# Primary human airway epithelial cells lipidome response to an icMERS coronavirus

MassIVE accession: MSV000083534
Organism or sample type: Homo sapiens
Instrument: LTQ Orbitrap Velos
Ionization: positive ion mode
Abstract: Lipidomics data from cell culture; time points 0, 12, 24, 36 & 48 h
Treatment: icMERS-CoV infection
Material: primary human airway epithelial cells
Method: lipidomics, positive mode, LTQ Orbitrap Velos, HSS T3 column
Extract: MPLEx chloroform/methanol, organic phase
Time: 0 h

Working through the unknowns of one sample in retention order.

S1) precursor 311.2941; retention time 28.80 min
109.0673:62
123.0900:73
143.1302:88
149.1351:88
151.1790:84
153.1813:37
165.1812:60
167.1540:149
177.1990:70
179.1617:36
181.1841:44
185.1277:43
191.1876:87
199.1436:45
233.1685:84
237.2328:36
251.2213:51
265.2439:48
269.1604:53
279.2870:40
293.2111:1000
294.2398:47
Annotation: Tentative composition C20H39O2+. Much of the strong signal is not assigned to this ion.

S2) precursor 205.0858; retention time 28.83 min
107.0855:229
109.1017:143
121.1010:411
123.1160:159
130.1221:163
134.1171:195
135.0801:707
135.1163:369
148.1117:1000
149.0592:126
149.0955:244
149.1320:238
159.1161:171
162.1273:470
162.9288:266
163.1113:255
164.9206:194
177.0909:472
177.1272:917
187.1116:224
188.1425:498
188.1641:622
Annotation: Tentative composition C12H13O3+. This spectrum alone may not be enough to confirm it.

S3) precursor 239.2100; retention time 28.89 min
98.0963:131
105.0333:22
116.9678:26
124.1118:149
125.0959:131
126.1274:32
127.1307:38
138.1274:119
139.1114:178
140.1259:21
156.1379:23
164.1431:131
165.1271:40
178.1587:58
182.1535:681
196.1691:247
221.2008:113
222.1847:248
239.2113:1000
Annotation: Ion C14H27N2O+, likely [M+H]+ of C14H26N2O; structure open. Confidence 0.72.
Annotated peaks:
- 239.2113: C14H27N2O+ (precursor)
- 222.1847: C14H24NO+
- 221.2008: C14H25N2+
- 196.1691: C12H22NO+
- 182.1535: C11H20NO+
- 178.1587: C12H20N+
- 165.1271: C11H17O+
- 164.1431: C11H18N+
- 139.1114: C9H15O+
- 138.1274: C9H16N+
- 126.1274: C8H16N+
- 125.0959: C8H13O+
- 124.1118: C8H14N+
- 98.0963: C6H12N+

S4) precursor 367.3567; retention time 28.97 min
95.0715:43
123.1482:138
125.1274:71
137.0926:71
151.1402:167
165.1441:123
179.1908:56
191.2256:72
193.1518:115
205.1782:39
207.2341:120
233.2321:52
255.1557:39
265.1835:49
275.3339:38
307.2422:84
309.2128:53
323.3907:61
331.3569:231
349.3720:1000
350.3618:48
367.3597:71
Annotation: Tentative composition C24H47O2+. This scan alone may not settle the call. Much of the strong signal is not assigned to this ion.

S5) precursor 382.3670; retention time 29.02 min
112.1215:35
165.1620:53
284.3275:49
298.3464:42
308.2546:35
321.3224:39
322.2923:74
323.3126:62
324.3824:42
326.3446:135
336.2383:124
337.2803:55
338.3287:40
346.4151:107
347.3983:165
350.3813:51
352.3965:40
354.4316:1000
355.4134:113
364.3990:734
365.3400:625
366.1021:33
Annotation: Tentative composition C24H48NO2+. Much of the strong signal is not assigned to this ion.

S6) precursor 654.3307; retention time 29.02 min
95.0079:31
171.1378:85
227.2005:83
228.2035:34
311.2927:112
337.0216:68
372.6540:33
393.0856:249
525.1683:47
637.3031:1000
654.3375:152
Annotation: Mass differences fit NH3 to 637.3031. Small ions: 171.1378 C10H19O2+. Tentative formulas, best first: C38H48F3NO3P+ (score 0.10, explains 79%).

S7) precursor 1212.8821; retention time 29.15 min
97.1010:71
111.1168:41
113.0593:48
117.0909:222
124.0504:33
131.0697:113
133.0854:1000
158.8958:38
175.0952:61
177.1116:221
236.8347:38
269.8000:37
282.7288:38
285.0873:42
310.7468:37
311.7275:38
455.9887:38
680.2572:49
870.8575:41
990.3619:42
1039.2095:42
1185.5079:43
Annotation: Ion C60H126NO22+, likely [M+NH4]+ of C60H122O22; structure open. Confidence 0.87.
Annotated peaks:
- 177.1116: C8H17O4+
- 133.0854: C6H13O3+
- 131.0697: C6H11O3+
- 117.0909: C6H13O2+
- 113.0593: C6H9O2+
- 111.1168: C8H15+
- 97.1010: C7H13+
Possible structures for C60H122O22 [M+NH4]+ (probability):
- CCCCCCCCCCCCCCCCCCOCCOCCOCCOCCOCCOCCOCCOCCOCCOCCOCCOCCOCCOCCOCCOCCOCCOCCOCCOCCOCCO 0.49
- other 0.51

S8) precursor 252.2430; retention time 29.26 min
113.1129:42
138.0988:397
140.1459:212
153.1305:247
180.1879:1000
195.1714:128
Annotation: Ion C15H30N3+, likely [M+H]+ of C15H29N3; structure open. This scan alone may not settle the call. Confidence 0.91.

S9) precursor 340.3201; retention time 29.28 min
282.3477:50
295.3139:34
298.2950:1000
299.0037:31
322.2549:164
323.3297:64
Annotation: Tentative composition C21H42NO2+. This scan alone may not settle the call. Much of the strong signal is not assigned to this ion.

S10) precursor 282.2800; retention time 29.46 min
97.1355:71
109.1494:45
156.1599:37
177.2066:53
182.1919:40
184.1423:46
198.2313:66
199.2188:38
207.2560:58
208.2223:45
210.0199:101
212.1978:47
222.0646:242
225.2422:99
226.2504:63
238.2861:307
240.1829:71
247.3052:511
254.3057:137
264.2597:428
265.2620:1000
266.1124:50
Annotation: Tentative composition C18H36NO+. This scan alone may not settle the call. Much of the strong signal is not assigned to this ion.

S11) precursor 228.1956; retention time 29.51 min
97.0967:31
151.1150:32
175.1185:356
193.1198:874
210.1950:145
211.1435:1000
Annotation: The ion is C13H26NO2+. This scan alone may not settle the call. Much of the strong signal is not assigned to this ion.

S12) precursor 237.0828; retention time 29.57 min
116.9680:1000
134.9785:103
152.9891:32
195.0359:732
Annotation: Probably not a sample metabolite as such: calcium adduct ion, CaC8H21O3S+. Confidence 0.93.

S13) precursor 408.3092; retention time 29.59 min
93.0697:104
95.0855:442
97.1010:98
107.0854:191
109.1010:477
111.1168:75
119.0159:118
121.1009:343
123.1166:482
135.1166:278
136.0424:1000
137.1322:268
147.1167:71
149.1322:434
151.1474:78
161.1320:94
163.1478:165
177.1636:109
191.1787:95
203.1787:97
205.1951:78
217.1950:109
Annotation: Small ions: 163.1478 C12H19+, 161.1320 C12H17+, 151.1474 C11H19+, 149.1322 C11H17+, 147.1167 C11H15+, 137.1322 C10H17+, 135.1166 C10H15+, 123.1166 C9H15+, 121.1009 C9H13+, 111.1168 C8H15+, 109.1010 C8H13+, 107.0854 C8H11+, 97.1010 C7H13+, 95.0855 C7H11+, 93.0697 C7H9+.

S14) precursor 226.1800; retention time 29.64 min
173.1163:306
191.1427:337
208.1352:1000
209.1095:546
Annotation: The ion is C13H24NO2+. This scan alone may not settle the call. Much of the strong signal is not assigned to this ion.

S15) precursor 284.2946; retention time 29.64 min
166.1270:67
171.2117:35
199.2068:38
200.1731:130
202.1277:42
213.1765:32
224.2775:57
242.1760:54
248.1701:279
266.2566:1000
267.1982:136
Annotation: Tentative composition C18H38NO+.
